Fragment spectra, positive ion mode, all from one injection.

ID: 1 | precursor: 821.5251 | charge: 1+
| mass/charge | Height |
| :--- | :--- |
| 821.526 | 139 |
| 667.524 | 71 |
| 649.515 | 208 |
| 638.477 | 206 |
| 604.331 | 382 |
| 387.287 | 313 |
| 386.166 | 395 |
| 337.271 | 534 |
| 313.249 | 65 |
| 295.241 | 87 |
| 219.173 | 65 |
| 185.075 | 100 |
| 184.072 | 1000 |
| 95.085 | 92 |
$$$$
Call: Low-mass fragments fit 95.085 C7H11+. No formula scored well. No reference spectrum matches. Elutes at 36.6 min.

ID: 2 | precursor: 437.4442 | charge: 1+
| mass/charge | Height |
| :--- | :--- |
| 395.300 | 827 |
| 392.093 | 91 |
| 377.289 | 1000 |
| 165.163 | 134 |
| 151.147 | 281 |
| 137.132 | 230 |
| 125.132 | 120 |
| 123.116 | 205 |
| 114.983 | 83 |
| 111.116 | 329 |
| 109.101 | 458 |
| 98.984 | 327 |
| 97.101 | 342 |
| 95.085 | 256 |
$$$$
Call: Low-mass fragments fit 165.163 C12H21+, 151.147 C11H19+, 137.132 C10H17+, 125.132 C9H17+, 123.116 C9H15+, 111.116 C8H15+, 109.101 C8H13+, 97.101 C7H13+, 95.085 C7H11+. No formula scored well. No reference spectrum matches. Elutes at 36.7 min.

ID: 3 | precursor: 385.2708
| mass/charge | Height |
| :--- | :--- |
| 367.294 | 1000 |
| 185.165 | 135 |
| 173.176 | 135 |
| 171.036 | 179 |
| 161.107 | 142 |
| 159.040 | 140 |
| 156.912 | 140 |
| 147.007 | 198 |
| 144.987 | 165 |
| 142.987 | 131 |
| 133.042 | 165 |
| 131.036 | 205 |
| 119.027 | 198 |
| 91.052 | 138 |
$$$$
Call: Composition C25H37O3+; not identified further. This scan alone may not settle the call. Some main peaks are unassigned, so the spectrum may be mixed. Elutes at 37.0 min.

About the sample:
Species: Mus musculus
Material: lung
Method: LC-MS/MS lipidomics, HSS T3 column, Velos Orbitrap, positive mode
Strain: C57BL/6J
Title: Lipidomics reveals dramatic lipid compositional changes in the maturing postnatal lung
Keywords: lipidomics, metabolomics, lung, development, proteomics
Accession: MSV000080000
